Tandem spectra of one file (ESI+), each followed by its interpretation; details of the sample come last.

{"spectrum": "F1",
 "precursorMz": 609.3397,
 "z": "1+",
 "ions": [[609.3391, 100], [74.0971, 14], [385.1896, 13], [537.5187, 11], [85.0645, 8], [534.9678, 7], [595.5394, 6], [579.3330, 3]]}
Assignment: Tentative composition C34H50NaO8+. This scan alone may not settle the call. Elutes at 12.9 min.

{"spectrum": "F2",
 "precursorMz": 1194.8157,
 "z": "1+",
 "ions": [[1194.8164, 100, "precursor"], [729.2879, 11, "C41H45O12+"], [785.3556, 10, "C45H53O12+"], [563.2255, 7], [564.2266, 6], [732.4102, 5, "C43H58NO9+"], [898.4836, 5, "C53H70O12+•"], [786.3500, 5, "C44H52NO12+"], [841.4162, 5, "C49H61O12+"], [407.3503, 4, "C26H47O3+"]]}
Assignment: Tentative composition C73H112NO12+. This ion alone may not settle the call. Elutes at 10.9 min.

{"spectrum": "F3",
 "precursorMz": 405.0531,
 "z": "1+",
 "ions": [[152.0610, 100, "C12H8+•"], [185.0401, 59], [217.9939, 42, "C12H7ClS+•"], [209.0015, 39], [184.0337, 37, "C12H8S+•"], [235.1468, 35], [138.9640, 25], [216.0029, 17], [105.0707, 13, "C8H9+"], [220.0007, 11]]}
Assignment: C24H18ClS2+; most likely C24H18ClS2 as [M]+. No structure assigned. This scan alone may not settle the call. Elutes at 11.1 min.

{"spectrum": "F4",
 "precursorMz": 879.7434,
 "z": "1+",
 "ions": [[95.0851, 100, "C7H11+"], [599.5076, 91], [67.0535, 74, "C5H7+"], [107.0836, 72], [245.2256, 70, "C18H29+"], [879.7408, 68, "precursor"], [371.2954, 68, "C25H39O2+"], [81.0691, 67, "C6H9+"], [330.2475, 67], [317.2475, 62, "C21H33O2+"]]}
Assignment: Tentative composition C57H99O6+. Elutes at 12.6 min.

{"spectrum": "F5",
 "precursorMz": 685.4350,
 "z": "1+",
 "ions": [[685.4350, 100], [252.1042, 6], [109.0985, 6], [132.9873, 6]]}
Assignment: Likely Tris(2,4-di-tert-butylphenyl)phosphate, CC(C)(C)c1ccc(OP(=O)(Oc2ccc(C(C)(C)C)cc2C(C)(C)C)Oc2ccc(C(C)(C)C)cc2C(C)(C)C)c(C(C)(C)C)c1 (C42H63O4P, [M+Na]+). This ion alone may not settle the call. Elutes at 11.9 min.

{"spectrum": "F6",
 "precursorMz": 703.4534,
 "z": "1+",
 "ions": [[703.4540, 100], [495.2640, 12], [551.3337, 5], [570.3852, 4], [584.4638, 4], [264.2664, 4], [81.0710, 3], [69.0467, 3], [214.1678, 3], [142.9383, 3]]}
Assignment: Tentative composition C42H64NaO7+. This scan alone may not settle the call. Elutes at 10.6 min.

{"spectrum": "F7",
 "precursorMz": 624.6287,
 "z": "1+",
 "ions": [[340.3576, 100, "C22H46NO+"], [311.2944, 58, "C20H39O2+"], [88.0748, 22, "C4H10NO+"], [341.3611, 21], [624.6252, 13, "precursor"], [312.2988, 9], [85.1004, 8, "C6H13+"], [71.0858, 8, "C5H11+"], [100.0738, 7], [107.0862, 7, "C8H11+"]]}
Assignment: [M+H]+ of C40H81NO3; a weak lead is 2-[2-hydroxyethyl(octadecyl)amino]ethyl octadecanoate, CCCCCCCCCCCCCCCCCCN(CCO)CCOC(=O)CCCCCCCCCCCCCCCCC or something close to it. Elutes at 11.1 min.
Chance of each structure for C40H81NO3 [M+H]+: 0.69 2-[2-hydroxyethyl(octadecyl)amino]ethyl octadecanoate, CCCCCCCCCCCCCCCCCCN(CCO)CCOC(=O)CCCCCCCCCCCCCCCCC; 0.31 something else

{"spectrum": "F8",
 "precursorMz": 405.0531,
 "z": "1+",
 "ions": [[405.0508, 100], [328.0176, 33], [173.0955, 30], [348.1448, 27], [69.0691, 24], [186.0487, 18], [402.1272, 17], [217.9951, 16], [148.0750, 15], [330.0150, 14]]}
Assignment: Tentative composition C24H18ClS2+. This scan alone may not settle the call. Elutes at 12.3 min.

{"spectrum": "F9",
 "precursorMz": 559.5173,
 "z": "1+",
 "ions": [[559.5175, 100, "precursor"], [60.0434, 1, "C2H6NO+"], [241.2149, 1, "C15H29O2+"], [429.2583, 1]]}
Assignment: [M+Na]+ of C34H68N2O2; a weak lead is N-[2-(hexadecanoylamino)ethyl]hexadecanamide, CCCCCCCCCCCCCCCC(=O)NCCNC(=O)CCCCCCCCCCCCCCC or something close to it. This ion alone may not settle the call. Elutes at 12.8 min.

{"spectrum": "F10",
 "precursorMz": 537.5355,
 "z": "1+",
 "ions": [[282.2794, 100, "C18H36NO+"], [299.3054, 99, "C18H39N2O+"], [281.2944, 69, "C18H37N2+"], [537.5359, 49, "precursor"], [283.2824, 44], [300.3080, 28], [254.2486, 9, "C16H32NO+"], [327.3342, 7], [520.5281, 5], [309.3255, 4, "C20H41N2+"]]}
Assignment: [M+H]+ of C34H68N2O2; a weak lead is N-[2-(hexadecanoylamino)ethyl]hexadecanamide, CCCCCCCCCCCCCCCC(=O)NCCNC(=O)CCCCCCCCCCCCCCC or something close to it. Likely class: Fatty Acyls. Elutes at 12.8 min.
Chance of each structure for C34H68N2O2 [M+H]+: 0.66 N-[2-(hexadecanoylamino)ethyl]hexadecanamide, CCCCCCCCCCCCCCCC(=O)NCCNC(=O)CCCCCCCCCCCCCCC; 0.34 something else

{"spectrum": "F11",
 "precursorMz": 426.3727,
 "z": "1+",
 "ions": [[81.0699, 100, "C6H9+"], [123.1172, 77, "C9H15+"], [55.0533, 75, "C4H7+"], [95.0858, 74, "C7H11+"], [155.0687, 73], [73.0452, 67], [105.0691, 67, "C8H9+"], [162.0661, 56], [283.2372, 55], [109.1003, 46, "C8H13+"]]}
Assignment: Tentative composition C29H48NO+. This scan alone may not settle the call. Elutes at 13.5 min.
Chance of each structure for C29H47NO [M+H]+: 0.15 COC1=C(C#N)CC2(C)C(CCC3C2CCC2(C)C(C(C)CCCC(C)C)CCC32)C1; 0.03 CCC(C=CC(C)C1CCC2C3CCC4=CC(N=O)CCC4(C)C3CCC12C)C(C)C; 0.82 something else

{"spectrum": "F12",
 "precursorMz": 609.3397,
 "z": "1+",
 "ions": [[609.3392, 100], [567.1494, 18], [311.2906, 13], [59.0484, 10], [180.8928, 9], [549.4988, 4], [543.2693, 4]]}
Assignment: Tentative composition C34H50NaO8+. This scan alone may not settle the call. Elutes at 13.7 min.

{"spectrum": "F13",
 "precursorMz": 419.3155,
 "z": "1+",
 "ions": [[71.0853, 100, "C5H11+"], [85.1004, 95, "C6H13+"], [57.0696, 77, "C4H9+"], [149.0226, 54, "C8H5O3+"], [58.0730, 26], [262.0811, 26], [81.0678, 22], [109.1013, 18, "C8H13+"], [172.1391, 17], [72.0917, 12]]}
Assignment: [M+H]+ of C26H42O4; a weak lead is Diisononyl phthalate, CC(C)CCCCCCOC(=O)c1ccccc1C(=O)OCCCCCCC(C)C or something close to it. Elutes at 13.3 min.
Chance of each structure for C26H42O4 [M+H]+: 0.30 Diisononyl phthalate, CC(C)CCCCCCOC(=O)c1ccccc1C(=O)OCCCCCCC(C)C; 0.09 Bis(3,5,5-trimethylhexyl) phthalate, CC(CCOC(=O)c1ccccc1C(=O)OCCC(C)CC(C)(C)C)CC(C)(C)C; 0.06 CC(C)CCCCCCCOC(=O)c1ccccc1C(=O)OCCCCCC(C)C; 0.03 Dinonyl phthalate, CCCCCCCCCOC(=O)c1ccccc1C(=O)OCCCCCCCCC; 0.03 bis(2,6-dimethylheptyl) benzene-1,2-dicarboxylate, CC(C)CCCC(C)COC(=O)c1ccccc1C(=O)OCC(C)CCCC(C)C; 0.49 something else

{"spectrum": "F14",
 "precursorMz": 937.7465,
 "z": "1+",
 "ions": [[55.0555, 100], [640.4913, 87], [321.2393, 79, "C18H34NaO3+"], [81.0697, 78, "C6H9+"], [121.0989, 75], [657.5062, 58], [937.7561, 41, "precursor"], [164.9199, 40], [58.0384, 38], [79.0525, 37]]}
Assignment: Tentative composition C57H102NaO8+. This ion alone may not settle the call. Elutes at 11.8 min.

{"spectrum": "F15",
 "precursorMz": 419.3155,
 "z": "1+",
 "ions": [[149.0223, 100, "C8H5O3+"], [71.0853, 34, "C5H11+"], [85.1003, 30, "C6H13+"], [57.0699, 20, "C4H9+"], [167.0349, 14], [262.0780, 11], [58.0733, 10], [334.1664, 10], [139.1491, 7], [72.0874, 5]]}
Assignment: C26H43O4+; most likely C26H42O4 as [M+H]+. No structure assigned. This scan alone may not settle the call. Elutes at 14.0 min.

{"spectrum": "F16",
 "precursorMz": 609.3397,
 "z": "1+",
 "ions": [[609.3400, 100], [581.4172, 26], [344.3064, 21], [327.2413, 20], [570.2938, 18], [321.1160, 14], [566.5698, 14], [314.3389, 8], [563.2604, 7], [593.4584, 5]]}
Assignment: Tentative composition C34H50NaO8+. This scan alone may not settle the call. Elutes at 11.3 min.

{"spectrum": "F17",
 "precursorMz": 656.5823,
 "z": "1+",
 "ions": [[341.3038, 100, "C21H41O3+"], [71.0846, 56, "C5H11+"], [55.0537, 36, "C4H7+"], [85.1003, 32, "C6H13+"], [164.9187, 26], [171.1711, 25], [141.0893, 25], [111.0785, 21], [95.0833, 20], [357.2870, 20]]}
Assignment: C39H78NO6+; most likely C39H74O6 as [M+NH4]+. No structure assigned. Likely class: Glycerolipids. Elutes at 12.4 min.

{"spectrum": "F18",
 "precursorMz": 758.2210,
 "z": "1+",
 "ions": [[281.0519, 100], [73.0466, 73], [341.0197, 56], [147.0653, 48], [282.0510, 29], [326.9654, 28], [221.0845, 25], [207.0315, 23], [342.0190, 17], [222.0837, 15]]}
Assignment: Likely siloxane background ion. Elutes at 10.5 min.

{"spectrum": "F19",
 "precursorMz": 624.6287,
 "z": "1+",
 "ions": [[340.3571, 100, "C22H46NO+"], [311.2940, 95, "C20H39O2+"], [624.6266, 32, "precursor"], [312.2983, 31], [341.3605, 29], [71.0859, 26, "C5H11+"], [88.0754, 25, "C4H10NO+"], [102.0913, 17, "C5H12NO+"], [57.0691, 15, "C4H9+"], [313.2993, 10]]}
Assignment: [M+H]+ of C40H81NO3; a weak lead is 2-[2-hydroxyethyl(octadecyl)amino]ethyl octadecanoate, CCCCCCCCCCCCCCCCCCN(CCO)CCOC(=O)CCCCCCCCCCCCCCCCC or something close to it. Elutes at 12.8 min.
Chance of each structure for C40H81NO3 [M+H]+: 0.69 2-[2-hydroxyethyl(octadecyl)amino]ethyl octadecanoate, CCCCCCCCCCCCCCCCCCN(CCO)CCOC(=O)CCCCCCCCCCCCCCCCC; 0.31 something else

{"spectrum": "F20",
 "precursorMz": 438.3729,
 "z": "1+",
 "ions": [[438.3736, 100, "precursor"], [69.0703, 64, "C5H9+"], [159.1160, 45, "C12H15+"], [83.0847, 45, "C6H11+"], [310.2593, 37], [314.2480, 35, "C21H32NO+"], [167.1213, 19], [180.1106, 19], [67.0555, 18], [253.1963, 16, "C19H25+"]]}
Assignment: Tentative composition C30H48NO+. Elutes at 14.1 min.

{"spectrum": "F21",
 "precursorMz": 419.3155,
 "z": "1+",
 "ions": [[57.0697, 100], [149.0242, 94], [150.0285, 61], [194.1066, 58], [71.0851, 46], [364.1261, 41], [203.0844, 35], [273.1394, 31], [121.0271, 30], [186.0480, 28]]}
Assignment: [M+H]+ of C26H42O4; a weak lead is Diisononyl phthalate, CC(C)CCCCCCOC(=O)c1ccccc1C(=O)OCCCCCCC(C)C or something close to it. Elutes at 11.1 min.

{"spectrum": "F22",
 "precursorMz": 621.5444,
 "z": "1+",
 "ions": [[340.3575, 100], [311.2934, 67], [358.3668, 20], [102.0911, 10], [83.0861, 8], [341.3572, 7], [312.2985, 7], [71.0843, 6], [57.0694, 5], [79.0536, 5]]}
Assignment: Tentative composition C39H73O5+. This scan alone may not settle the call. Some main peaks are unassigned, so the spectrum may be mixed. Elutes at 12.1 min.

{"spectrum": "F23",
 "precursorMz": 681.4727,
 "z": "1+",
 "ions": [[119.0855, 100, "C9H11+"], [57.0686, 25], [144.1014, 25], [81.0681, 22], [123.0794, 21, "C8H11O+"], [120.0869, 18], [91.0540, 17, "C7H7+"], [60.0561, 13], [115.0540, 12, "C9H7+"], [121.1006, 10, "C9H13+"]]}
Assignment: Tentative composition C42H65O7+. This ion alone may not settle the call. Elutes at 10.4 min.

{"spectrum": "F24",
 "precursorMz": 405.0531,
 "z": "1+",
 "ions": [[185.0416, 100, "C12H9S+"], [219.0019, 93, "C12H8ClS+"], [260.0640, 87, "C18H12S+•"], [328.0156, 69, "C18H13ClS2+•"], [296.0397, 58], [330.0113, 55], [187.0524, 50], [229.0993, 47], [184.0334, 43, "C12H8S+•"], [82.0721, 41]]}
Assignment: Tentative composition C24H18ClS2+. This scan alone may not settle the call. Elutes at 13.1 min.

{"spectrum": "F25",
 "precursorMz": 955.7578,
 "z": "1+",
 "ions": [[657.5060, 100], [321.2408, 50], [658.5107, 49], [955.7569, 46, "precursor"], [83.0851, 28, "C6H11+"], [322.2442, 21], [659.5156, 20], [149.1319, 19, "C11H17+"], [81.0695, 17, "C6H9+"], [109.1022, 14]]}
Assignment: Tentative composition C57H104NaO9+. Elutes at 12.6 min.

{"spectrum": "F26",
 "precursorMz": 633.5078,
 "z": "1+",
 "ions": [[633.5031, 100, "precursor"], [350.3400, 46, "C23H44NO+"], [73.0271, 35], [313.1764, 25, "C15H25N2O5+"], [330.2784, 24, "C22H36NO+"], [555.2415, 22], [311.1632, 17, "C20H23O3+"], [224.8751, 16], [429.2138, 9], [497.2616, 5]]}
Assignment: Tentative composition C34H69N2O8+. This scan alone may not settle the call. Elutes at 11.2 min.
Chance of each structure for C34H68N2O8 [M+H]+: 0.25 rhizochalin, CC(N)C(O)CCCCCCCC(=O)CCCCCCCCCCCCCCC(OC1OC(CO)C(O)C(O)C1O)C(C)N; 0.75 something else

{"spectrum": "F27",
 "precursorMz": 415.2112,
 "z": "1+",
 "ions": [[119.0854, 100, "C9H11+"], [91.0541, 62, "C7H7+"], [70.0377, 35], [79.0529, 30], [178.0770, 22, "C14H10+•"], [65.0381, 22, "C5H5+"], [55.0522, 19], [117.0715, 17], [181.0911, 15], [135.0060, 12]]}
Assignment: Tentative composition C24H31O6+. Elutes at 11.7 min.
Chance of each structure: 0.30 Schizandrin, COc1cc2c(c(OC)c1OC)-c1c(cc(OC)c(OC)c1OC)CC(C)(O)C(C)C2 as [M+H-H2O]+; 0.08 CCc1ccc(C2OC3COC(c4ccc(CC)cc4)OC3C(C(O)CO)O2)cc1 as [M+H]+; 0.62 something else

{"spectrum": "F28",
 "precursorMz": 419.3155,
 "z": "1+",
 "ions": [[149.0231, 100, "C8H5O3+"], [57.0695, 94, "C4H9+"], [71.0843, 90], [85.1019, 34, "C6H13+"], [86.1035, 31], [125.0969, 27, "C8H13O+"], [310.0456, 20], [287.1338, 12], [150.0264, 11], [256.1101, 10]]}
Assignment: C26H43O4+; most likely C26H42O4 as [M+H]+. No structure assigned. This scan alone may not settle the call. Elutes at 12.6 min.
Chance of each structure for C26H42O4 [M+H]+: 0.30 Diisononyl phthalate, CC(C)CCCCCCOC(=O)c1ccccc1C(=O)OCCCCCCC(C)C; 0.05 2-octadecoxycarbonylbenzoic acid, CCCCCCCCCCCCCCCCCCOC(=O)c1ccccc1C(=O)O; 0.04 Octyl decyl phthalate, CCCCCCCCCCOC(=O)c1ccccc1C(=O)OCCCCCCCC; 0.03 Dinonyl phthalate, CCCCCCCCCOC(=O)c1ccccc1C(=O)OCCCCCCCCC; 0.58 something else

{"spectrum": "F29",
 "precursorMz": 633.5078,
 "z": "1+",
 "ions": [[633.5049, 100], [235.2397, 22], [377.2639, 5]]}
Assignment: Tentative composition C34H69N2O8+. This scan alone may not settle the call. Elutes at 11.3 min.

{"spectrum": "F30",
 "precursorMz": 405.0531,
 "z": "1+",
 "ions": [[184.0338, 100, "C12H8S+•"], [185.0409, 87, "C12H9S+"], [152.0603, 34], [141.0691, 25, "C11H9+"], [186.0244, 20], [171.0812, 16], [221.0003, 15], [217.0143, 13, "C12H9S2+"], [260.0613, 13], [219.0001, 13]]}
Assignment: Tentative composition C24H18ClS2+. Elutes at 14.1 min.

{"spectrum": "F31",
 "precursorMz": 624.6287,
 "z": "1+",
 "ions": [[340.3565, 100, "C22H46NO+"], [311.2932, 59, "C20H39O2+"], [341.3594, 33], [312.2997, 24], [102.0902, 22], [624.6295, 20, "precursor"], [57.0689, 19, "C4H9+"], [217.1676, 10], [72.0822, 8], [117.0533, 8]]}
Assignment: The ion is C40H82NO3+. Likely class: Fatty Acyls. This scan alone may not settle the call. Elutes at 10.8 min.
Chance of each structure for C40H81NO3 [M+H]+: 0.21 2-[2-hydroxyethyl(octadecyl)amino]ethyl octadecanoate, CCCCCCCCCCCCCCCCCCN(CCO)CCOC(=O)CCCCCCCCCCCCCCCCC; 0.79 something else

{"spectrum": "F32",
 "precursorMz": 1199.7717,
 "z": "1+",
 "ions": [[1199.7725, 100, "precursor"], [921.5884, 12], [219.1742, 12, "C15H23O+ (piece *Cc1cc(C(C)(C)C)c(O)c(C(C)(C)C)c1)"], [203.1413, 5, "C12H20NaO+"], [261.1893, 4], [923.6366, 3], [735.4201, 2, "C45H60NaO7+"], [679.3573, 2], [899.5994, 2], [142.9397, 2]]}
Assignment: Likely Antioxidant 1010, CC(C)(C)c1cc(CCC(=O)OCC(COC(=O)CCc2cc(C(C)(C)C)c(O)c(C(C)(C)C)c2)(COC(=O)CCc2cc(C(C)(C)C)c(O)c(C(C)(C)C)c2)COC(=O)CCc2cc(C(C)(C)C)c(O)c(C(C)(C)C)c2)cc(C(C)(C)C)c1O (C73H108O12, [M+Na]+). Elutes at 10.9 min.
Chance of each structure for C73H108O12 [M+Na]+: 0.87 Antioxidant 1010, CC(C)(C)c1cc(CCC(=O)OCC(COC(=O)CCc2cc(C(C)(C)C)c(O)c(C(C)(C)C)c2)(COC(=O)CCc2cc(C(C)(C)C)c(O)c(C(C)(C)C)c2)COC(=O)CCc2cc(C(C)(C)C)c(O)c(C(C)(C)C)c2)cc(C(C)(C)C)c1O; 0.13 something else

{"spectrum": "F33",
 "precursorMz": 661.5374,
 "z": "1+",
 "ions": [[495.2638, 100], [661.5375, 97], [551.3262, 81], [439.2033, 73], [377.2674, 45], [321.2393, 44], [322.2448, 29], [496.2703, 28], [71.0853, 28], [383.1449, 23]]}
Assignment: Tentative composition C39H74NaO6+. Some main peaks are unassigned, so the spectrum may be mixed. Elutes at 12.2 min.

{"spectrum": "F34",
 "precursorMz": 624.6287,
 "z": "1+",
 "ions": [[340.3576, 100, "C22H46NO+"], [311.2933, 64, "C20H39O2+"], [312.2979, 30], [341.3595, 25], [88.0752, 17, "C4H10NO+"], [624.6301, 13, "precursor"], [57.0698, 9, "C4H9+"], [102.0900, 7], [313.2995, 5], [95.0834, 4]]}
Assignment: Likely 2-[2-hydroxyethyl(octadecyl)amino]ethyl octadecanoate, CCCCCCCCCCCCCCCCCCN(CCO)CCOC(=O)CCCCCCCCCCCCCCCCC or a close isomer (C40H81NO3, [M+H]+). Elutes at 11.6 min.
Chance of each structure for C40H81NO3 [M+H]+: 0.70 2-[2-hydroxyethyl(octadecyl)amino]ethyl octadecanoate, CCCCCCCCCCCCCCCCCCN(CCO)CCOC(=O)CCCCCCCCCCCCCCCCC; 0.30 something else

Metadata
Sample origin: Tunicata
MS platform: 6545 Q-TOF LC/MS
Preparation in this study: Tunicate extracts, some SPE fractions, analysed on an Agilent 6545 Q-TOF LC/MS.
Method: Agilent 6545 Q-TOF LC/MS
Material: tunicate
Dataset: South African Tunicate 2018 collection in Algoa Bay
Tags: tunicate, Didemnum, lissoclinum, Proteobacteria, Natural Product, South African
